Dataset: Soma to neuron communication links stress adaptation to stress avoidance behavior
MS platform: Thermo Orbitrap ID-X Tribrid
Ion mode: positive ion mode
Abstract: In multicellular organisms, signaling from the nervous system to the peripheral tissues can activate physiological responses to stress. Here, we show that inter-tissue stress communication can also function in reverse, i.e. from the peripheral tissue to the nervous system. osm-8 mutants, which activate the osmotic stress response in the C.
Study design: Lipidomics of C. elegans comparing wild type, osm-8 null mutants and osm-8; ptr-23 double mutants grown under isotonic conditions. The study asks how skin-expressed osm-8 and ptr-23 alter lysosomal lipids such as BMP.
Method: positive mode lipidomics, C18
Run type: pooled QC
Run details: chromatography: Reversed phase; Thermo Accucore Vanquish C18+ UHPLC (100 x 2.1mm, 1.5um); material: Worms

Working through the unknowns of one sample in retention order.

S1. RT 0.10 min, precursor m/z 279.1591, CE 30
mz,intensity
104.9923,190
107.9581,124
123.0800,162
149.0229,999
Best ion formula, uncertain: C16H23O4+. The spectrum may be mixed.
Ranked candidates for C16H22O4 [M+H]+: Dibutyl phthalate, CCCCOC(=O)c1ccccc1C(=O)OCCCC: 0.26 | Diisobutyl phthalate, CC(C)COC(=O)c1ccccc1C(=O)OCC(C)C: 0.03 | other: 0.71
Annotated peaks: 149.0229: C8H5O3+ | 123.0800: C8H11O+

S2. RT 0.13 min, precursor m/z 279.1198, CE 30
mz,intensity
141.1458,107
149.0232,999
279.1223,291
Best ion formula, uncertain: C13H20NaO5+. This ion alone may not settle the call. The spectrum may be mixed.
Annotated peaks: 279.1223: C13H20NaO5+ (precursor) | 149.0232: C8H5O3+

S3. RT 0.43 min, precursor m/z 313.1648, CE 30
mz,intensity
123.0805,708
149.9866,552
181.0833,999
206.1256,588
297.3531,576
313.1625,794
Best ion formula, uncertain: C16H25O6+. A better scan would help confirm this. Much of the strong signal is not assigned to this ion. The spectrum may be mixed.

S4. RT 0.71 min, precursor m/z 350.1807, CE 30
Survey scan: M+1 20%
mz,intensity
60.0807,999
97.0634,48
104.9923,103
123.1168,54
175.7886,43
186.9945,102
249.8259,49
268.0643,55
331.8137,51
Fragments with one fitting formula: 123.1168 C9H15+, 60.0807 C3H10N+.

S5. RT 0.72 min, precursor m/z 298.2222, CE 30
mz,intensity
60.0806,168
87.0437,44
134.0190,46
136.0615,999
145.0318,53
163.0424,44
Fragments with one fitting formula: 60.0806 C3H10N+. The spectrum may be mixed.

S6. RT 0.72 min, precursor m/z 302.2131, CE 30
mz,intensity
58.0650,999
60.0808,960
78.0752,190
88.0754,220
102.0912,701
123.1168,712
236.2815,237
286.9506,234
Fragments with one fitting formula: 123.1168 C9H15+, 102.0912 C5H12NO+, 88.0754 C4H10NO+, 60.0808 C3H10N+, 58.0650 C3H8N+. The spectrum may be mixed.

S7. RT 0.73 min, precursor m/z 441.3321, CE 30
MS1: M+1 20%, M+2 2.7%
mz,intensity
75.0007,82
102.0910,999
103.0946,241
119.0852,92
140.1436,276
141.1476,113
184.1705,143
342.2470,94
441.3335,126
Likely formula C24H44N2O5 ([M+H]+, ion C24H45N2O5+). A better scan would help confirm this.
Ranked candidates for C24H44N2O5 [M+H]+: CC1(C)CC(OC(=O)CCC(=O)OC2CC(C)(C)N(CCO)C(C)(C)C2)CC(C)(C)N1 (in silico): 0.13 | other: 0.87
Annotated peaks: 441.3335: C24H45N2O5+ (precursor) | 140.1436: C9H18N+ | 119.0852: C9H11+ | 102.0910: C5H12NO+

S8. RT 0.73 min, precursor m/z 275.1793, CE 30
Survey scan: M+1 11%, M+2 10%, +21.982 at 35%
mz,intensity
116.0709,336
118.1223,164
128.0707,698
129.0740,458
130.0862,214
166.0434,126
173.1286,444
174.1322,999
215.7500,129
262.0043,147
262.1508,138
Best ion formula, uncertain: C12H24N3O4+. The selected precursor is its M+1 isotope peak.

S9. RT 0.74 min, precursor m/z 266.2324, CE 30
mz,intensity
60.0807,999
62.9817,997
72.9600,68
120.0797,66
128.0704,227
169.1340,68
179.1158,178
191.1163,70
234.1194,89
Fragments with one fitting formula: 60.0807 C3H10N+. The spectrum may be mixed.

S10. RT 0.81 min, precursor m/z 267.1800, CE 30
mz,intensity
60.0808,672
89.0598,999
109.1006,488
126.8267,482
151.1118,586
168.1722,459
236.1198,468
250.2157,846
Best ion formula, uncertain: C12H27O6+. A better scan would help confirm this. The spectrum may be mixed.

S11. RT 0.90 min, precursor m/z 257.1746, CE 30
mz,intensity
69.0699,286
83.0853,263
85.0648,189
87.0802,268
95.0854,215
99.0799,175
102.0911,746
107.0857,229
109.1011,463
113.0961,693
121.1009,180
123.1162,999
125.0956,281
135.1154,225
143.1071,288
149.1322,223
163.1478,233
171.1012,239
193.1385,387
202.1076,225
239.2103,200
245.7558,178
Likely formula C14H24O4 ([M+H]+, ion C14H25O4+). The spectrum may be mixed.
Annotated peaks: 171.1012: C9H15O3+ (loss of C5H10O) | 163.1478: C12H19+ (loss of C2H6O4) | 149.1322: C11H17+ | 143.1071: C8H15O2+ | 125.0956: C8H13O+ | 123.1162: C9H15+ | 121.1009: C9H13+ | 113.0961: C7H13O+ | 109.1011: C8H13+ | 107.0857: C8H11+ | 99.0799: C6H11O+ | 95.0854: C7H11+ | 87.0802: C5H11O+ | 85.0648: C5H9O+ | 83.0853: C6H11+ | 69.0699: C5H9+

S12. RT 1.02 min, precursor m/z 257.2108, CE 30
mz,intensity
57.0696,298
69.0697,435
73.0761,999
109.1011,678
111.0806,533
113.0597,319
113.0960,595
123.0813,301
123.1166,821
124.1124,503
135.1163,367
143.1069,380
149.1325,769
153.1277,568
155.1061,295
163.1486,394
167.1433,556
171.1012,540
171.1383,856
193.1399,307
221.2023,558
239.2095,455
Best ion formula, uncertain: C15H29O3+. This ion alone may not settle the call. The spectrum may be mixed.
Annotated peaks: 171.1383: C10H19O2+ (loss of C5H10O) | 171.1012: C9H15O3+ (loss of C6H14) | 167.1433: C11H19O+ (loss of C4H10O2) | 163.1486: C12H19+ (loss of C3H10O3) | 155.1061: C9H15O2+ | 153.1277: C10H17O+ | 143.1069: C8H15O2+ | 135.1163: C10H15+ | 123.1166: C9H15+ | 113.0960: C7H13O+ | 113.0597: C6H9O2+ | 111.0806: C7H11O+ | 109.1011: C8H13+ | 69.0697: C5H9+ | 57.0696: C4H9+

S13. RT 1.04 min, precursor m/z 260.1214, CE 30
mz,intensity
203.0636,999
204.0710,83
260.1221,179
Tentative formulas, best first: C14H18N3S+, score 0.93.

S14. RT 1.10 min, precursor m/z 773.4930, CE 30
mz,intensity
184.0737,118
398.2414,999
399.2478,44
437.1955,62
Likely formula C21H33N3O3 ([2M+Na]+, ion C42H66N6NaO6+). This ion alone may not settle the call.
Annotated peaks: 437.1955: C26H29O6+ | 398.2414: C21H33N3NaO3+ | 184.0737: C10H11NNaO+

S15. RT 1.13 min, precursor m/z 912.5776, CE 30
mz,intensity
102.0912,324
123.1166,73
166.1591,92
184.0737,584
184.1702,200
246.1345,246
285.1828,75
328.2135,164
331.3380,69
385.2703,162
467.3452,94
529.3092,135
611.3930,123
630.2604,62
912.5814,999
Fragments with one fitting formula: 166.1591 C11H20N+, 123.1166 C9H15+, 102.0912 C5H12NO+.

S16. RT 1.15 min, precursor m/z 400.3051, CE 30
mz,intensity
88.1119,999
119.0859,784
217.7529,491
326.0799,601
Best ion formula, uncertain: C22H42NO5+.
Ranked candidates for C22H38O5 [M+NH4]+: misoprostol, CCCCC(C)(O)CC=CC1C(O)CC(=O)C1CCCCCCC(=O)OC: 0.14 | other: 0.86
Annotated peaks: 119.0859: C9H11+ | 88.1119: C5H14N+

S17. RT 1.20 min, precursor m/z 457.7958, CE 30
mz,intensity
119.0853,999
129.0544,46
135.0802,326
Fragments with one fitting formula: 135.0802 C9H11O+, 119.0853 C9H11+.

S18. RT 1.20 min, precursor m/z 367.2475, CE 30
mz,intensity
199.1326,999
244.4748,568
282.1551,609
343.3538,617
Best ion formula, uncertain: C21H35O5+. This ion alone may not settle the call. Much of the strong signal is not assigned to this ion.

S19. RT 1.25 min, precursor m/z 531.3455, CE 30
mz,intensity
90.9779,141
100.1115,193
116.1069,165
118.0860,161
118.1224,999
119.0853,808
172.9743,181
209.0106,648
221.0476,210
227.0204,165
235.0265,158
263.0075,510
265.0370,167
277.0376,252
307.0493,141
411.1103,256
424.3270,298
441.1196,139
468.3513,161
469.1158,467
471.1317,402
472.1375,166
Fragments with one fitting formula: 119.0853 C9H11+, 118.1224 C6H16NO+, 118.0860 C5H12NO2+, 116.1069 C6H14NO+, 100.1115 C6H14N+.

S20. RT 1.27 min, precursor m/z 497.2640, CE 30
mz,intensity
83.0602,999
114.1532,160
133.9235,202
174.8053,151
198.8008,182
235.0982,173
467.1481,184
Tentative formulas, best first: C28H37N2O6+, score 0.09. Fragments with one fitting formula: 83.0602 C4H7N2+.

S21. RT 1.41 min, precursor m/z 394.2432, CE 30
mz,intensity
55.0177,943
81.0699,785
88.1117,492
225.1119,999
Best ion formula, uncertain: C18H36NO8+. This ion alone may not settle the call. The spectrum may be mixed.
Annotated peaks: 88.1117: C5H14N+ | 81.0699: C6H9+ | 55.0177: C3H3O+

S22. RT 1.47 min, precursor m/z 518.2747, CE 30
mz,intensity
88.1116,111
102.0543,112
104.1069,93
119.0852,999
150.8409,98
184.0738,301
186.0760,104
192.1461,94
Fragments with one fitting formula: 119.0852 C9H11+, 104.1069 C5H14NO+, 102.0543 C4H8NO2+, 88.1116 C5H14N+. The spectrum may be mixed.
